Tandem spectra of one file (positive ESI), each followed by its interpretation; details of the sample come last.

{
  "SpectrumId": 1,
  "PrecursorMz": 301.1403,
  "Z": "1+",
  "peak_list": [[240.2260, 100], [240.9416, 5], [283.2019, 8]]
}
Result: Ion formula C16H22NaO4+; adduct and structure open. Another ion of the same compound would help confirm this. Much of the strong signal is not assigned to this ion. RT 358 s.

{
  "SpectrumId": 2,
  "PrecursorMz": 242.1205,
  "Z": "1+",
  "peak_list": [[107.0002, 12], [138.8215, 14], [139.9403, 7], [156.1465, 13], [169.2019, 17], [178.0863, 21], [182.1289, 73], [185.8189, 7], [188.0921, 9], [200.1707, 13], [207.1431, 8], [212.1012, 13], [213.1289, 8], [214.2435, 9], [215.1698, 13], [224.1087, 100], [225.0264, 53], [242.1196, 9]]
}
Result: Ion formula probably C12H20NO2S+. Confidence 0.64. RT 390 s.
Annotated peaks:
  m/z 178.0863 C10H12NO2+ loss of C2H8S
  m/z 224.1087 C12H18NOS+ loss of H2O
  m/z 242.1196 precursor

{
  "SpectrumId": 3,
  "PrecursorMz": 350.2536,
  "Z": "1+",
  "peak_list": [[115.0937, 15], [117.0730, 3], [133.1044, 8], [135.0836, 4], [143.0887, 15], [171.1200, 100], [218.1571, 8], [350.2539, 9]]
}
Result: Ranked ion formulas (unconfirmed): C18H40NOS2+, score 0.13. RT 413 s.

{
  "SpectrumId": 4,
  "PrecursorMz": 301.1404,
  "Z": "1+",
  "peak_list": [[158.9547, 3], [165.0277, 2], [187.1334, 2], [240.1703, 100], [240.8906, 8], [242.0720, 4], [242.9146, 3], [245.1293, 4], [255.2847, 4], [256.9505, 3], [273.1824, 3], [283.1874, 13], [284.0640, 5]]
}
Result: Ion formula C16H22NaO4+; adduct and structure open. Another ion of the same compound would help confirm this. RT 430 s.

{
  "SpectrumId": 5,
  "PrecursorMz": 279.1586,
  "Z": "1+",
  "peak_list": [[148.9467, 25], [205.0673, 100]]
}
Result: Ion formula C16H23O4+; adduct and structure open. This scan alone may not settle the call. Much of the strong signal is not assigned to this ion. RT 451 s.

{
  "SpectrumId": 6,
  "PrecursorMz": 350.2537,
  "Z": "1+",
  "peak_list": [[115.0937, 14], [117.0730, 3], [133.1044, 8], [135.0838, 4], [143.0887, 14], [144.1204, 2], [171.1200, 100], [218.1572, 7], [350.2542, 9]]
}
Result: Ranked ion formulas (unconfirmed): C18H40NOS2+, score 0.14. RT 458 s.

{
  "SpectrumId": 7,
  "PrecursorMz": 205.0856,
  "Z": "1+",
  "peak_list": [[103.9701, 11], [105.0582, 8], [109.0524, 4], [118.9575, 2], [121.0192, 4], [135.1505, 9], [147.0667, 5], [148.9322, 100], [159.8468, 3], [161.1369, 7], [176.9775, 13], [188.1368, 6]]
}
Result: Ion formula probably C12H13O3+. This scan alone may not settle the call. Much of the strong signal is not assigned to this ion. RT 513 s.

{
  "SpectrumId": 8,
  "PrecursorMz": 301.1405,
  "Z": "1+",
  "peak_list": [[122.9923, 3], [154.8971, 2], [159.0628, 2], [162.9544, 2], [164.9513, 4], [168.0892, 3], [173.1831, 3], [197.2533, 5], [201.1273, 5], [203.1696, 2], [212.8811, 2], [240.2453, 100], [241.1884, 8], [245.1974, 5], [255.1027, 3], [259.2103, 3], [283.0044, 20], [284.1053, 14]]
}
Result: Ion formula C16H22NaO4+; adduct and structure open. Another ion of the same compound would help confirm this. RT 521 s.

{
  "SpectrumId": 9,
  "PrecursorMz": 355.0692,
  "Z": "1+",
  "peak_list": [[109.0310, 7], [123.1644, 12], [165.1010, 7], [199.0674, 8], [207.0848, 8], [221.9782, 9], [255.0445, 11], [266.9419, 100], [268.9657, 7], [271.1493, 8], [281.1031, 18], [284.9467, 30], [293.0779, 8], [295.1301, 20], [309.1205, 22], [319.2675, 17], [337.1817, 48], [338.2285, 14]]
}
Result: Likely inorganic or metal-containing ion. This scan alone may not settle the call. Confidence 0.75. RT 526 s.

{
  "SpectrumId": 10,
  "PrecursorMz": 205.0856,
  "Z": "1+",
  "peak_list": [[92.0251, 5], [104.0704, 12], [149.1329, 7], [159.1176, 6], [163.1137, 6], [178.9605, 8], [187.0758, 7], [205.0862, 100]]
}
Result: Ion formula C12H13O3+; adduct and structure open. This scan alone may not settle the call. RT 540 s.

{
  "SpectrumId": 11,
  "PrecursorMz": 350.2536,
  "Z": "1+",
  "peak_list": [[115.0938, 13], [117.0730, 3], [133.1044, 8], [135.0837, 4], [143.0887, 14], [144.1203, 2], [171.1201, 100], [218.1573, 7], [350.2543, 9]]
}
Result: Ranked ion formulas (unconfirmed): C18H40NOS2+, score 0.14. RT 541 s.

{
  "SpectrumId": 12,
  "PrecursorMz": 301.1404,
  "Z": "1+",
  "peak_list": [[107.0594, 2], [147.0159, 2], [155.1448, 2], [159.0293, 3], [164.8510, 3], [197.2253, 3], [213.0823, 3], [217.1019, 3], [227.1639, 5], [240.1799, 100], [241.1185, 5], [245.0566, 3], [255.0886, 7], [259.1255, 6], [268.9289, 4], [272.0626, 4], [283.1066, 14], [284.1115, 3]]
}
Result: Ion formula probably C16H22NaO4+. This scan alone may not settle the call. RT 549 s.

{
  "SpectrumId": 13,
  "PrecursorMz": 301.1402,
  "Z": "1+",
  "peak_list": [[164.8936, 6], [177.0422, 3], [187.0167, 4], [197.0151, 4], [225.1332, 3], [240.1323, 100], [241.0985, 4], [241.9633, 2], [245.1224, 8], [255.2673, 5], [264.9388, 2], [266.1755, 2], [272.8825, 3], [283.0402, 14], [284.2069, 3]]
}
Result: Ion formula probably C16H22NaO4+. This scan alone may not settle the call. RT 586 s.

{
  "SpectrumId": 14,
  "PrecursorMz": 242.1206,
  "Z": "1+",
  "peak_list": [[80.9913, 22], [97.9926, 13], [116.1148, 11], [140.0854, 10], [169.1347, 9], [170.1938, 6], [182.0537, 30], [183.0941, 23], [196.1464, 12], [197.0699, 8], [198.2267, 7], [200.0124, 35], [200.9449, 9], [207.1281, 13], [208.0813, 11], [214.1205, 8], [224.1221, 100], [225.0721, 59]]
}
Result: Ion formula probably C12H20NO2S+. This scan alone may not settle the call. Much of the strong signal is not assigned to this ion. RT 591 s.

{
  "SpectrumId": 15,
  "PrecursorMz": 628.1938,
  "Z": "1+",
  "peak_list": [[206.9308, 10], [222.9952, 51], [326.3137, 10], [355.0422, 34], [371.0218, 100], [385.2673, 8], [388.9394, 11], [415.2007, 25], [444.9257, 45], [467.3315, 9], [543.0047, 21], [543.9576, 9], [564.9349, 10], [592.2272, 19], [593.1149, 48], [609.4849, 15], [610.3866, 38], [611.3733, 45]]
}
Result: Likely siloxane background ion. This scan alone may not settle the call. Confidence 0.91. RT 613 s.

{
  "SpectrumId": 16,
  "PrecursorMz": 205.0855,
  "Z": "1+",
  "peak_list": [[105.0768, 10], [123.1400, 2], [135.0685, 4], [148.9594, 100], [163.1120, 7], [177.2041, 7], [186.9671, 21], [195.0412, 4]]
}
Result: Ion formula probably C12H13O3+. This scan alone may not settle the call. Much of the strong signal is not assigned to this ion. RT 614 s.

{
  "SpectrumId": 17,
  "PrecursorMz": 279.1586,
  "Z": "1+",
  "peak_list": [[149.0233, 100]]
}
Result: C16H23O4+; most likely C16H22O4 as [M+H]+. No structure assigned. Class: Benzene and substituted derivatives. Confidence 0.84. RT 615 s.
Structure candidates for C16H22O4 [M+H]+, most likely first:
  Diisobutyl phthalate, CC(C)COC(=O)c1ccccc1C(=O)OCC(C)C (0.26)
  Dibutyl phthalate, CCCCOC(=O)c1ccccc1C(=O)OCCCC (0.05)
  Octyl hydrogen phthalate, CCCCCCCCOC(=O)c1ccccc1C(=O)O (0.04)
  not listed (0.65)
Annotated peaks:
  m/z 149.0233 C8H5O3+

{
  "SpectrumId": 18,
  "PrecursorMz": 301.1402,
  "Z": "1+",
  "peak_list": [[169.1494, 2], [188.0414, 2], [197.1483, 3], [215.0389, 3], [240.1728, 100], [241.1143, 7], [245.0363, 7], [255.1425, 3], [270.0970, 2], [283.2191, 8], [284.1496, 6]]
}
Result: Ion formula C16H22NaO4+; adduct and structure open. Another ion of the same compound would help confirm this. RT 621 s.

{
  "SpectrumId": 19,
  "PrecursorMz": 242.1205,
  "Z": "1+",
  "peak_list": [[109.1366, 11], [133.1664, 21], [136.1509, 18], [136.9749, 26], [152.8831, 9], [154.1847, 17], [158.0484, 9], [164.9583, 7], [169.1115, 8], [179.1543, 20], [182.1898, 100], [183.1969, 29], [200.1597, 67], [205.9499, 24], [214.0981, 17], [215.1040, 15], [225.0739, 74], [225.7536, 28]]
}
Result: Ion formula probably C12H20NO2S+. This scan alone may not settle the call. Much of the strong signal is not assigned to this ion. RT 645 s.

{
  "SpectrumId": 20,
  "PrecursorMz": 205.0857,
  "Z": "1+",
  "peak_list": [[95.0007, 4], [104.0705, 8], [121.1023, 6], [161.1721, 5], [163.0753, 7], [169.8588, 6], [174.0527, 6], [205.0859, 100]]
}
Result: Ion formula probably C12H13O3+. This scan alone may not settle the call. RT 667 s.

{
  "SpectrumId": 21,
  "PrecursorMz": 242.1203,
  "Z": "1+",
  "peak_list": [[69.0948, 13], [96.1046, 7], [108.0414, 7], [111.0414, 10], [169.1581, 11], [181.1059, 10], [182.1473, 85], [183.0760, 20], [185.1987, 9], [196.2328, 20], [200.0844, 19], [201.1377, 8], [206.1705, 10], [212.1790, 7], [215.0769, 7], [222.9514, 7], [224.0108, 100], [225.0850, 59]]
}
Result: Ion formula probably C12H20NO2S+. This scan alone may not settle the call. Much of the strong signal is not assigned to this ion. RT 675 s.

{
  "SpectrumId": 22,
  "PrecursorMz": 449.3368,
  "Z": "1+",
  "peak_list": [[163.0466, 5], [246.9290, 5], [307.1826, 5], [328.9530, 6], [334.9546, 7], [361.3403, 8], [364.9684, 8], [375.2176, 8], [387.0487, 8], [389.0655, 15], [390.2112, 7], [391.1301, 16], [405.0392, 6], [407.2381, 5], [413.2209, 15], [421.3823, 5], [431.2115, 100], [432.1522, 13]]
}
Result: Ion formula probably C26H45N2O4+. This scan alone may not settle the call. Much of the strong signal is not assigned to this ion. RT 681 s.

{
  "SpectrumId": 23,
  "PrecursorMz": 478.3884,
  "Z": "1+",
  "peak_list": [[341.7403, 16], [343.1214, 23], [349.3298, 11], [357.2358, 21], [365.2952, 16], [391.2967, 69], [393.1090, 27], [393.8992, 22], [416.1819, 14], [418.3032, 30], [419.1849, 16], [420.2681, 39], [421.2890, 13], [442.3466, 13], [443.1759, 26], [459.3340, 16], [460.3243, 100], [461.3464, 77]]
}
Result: Ion formula probably C29H52NO4+. This scan alone may not settle the call. Much of the strong signal is not assigned to this ion. RT 682 s.

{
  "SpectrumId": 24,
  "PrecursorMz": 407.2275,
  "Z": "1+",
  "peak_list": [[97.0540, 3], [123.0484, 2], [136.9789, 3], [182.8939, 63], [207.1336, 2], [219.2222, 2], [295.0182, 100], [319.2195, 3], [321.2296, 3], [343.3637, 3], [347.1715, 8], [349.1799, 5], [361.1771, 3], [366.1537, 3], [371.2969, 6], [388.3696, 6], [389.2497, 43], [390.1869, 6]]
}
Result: Ion formula C20H39O4S2+; adduct and structure open. This scan alone may not settle the call. Much of the strong signal is not assigned to this ion. RT 685 s.

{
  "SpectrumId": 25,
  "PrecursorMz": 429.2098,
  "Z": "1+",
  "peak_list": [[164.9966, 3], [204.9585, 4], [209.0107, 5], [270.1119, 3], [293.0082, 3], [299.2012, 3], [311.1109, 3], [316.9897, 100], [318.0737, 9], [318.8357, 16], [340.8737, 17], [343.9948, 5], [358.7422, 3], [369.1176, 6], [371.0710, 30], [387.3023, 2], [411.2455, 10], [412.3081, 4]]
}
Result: Ion formula probably C20H38NaO4S2+. Another ion of the same compound would help confirm this. Much of the strong signal is not assigned to this ion. RT 686 s.

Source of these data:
MS platform: LTQ Velos ETD
Run type: blank
Method: LC-MS/MS lipidomics, positive mode
Title: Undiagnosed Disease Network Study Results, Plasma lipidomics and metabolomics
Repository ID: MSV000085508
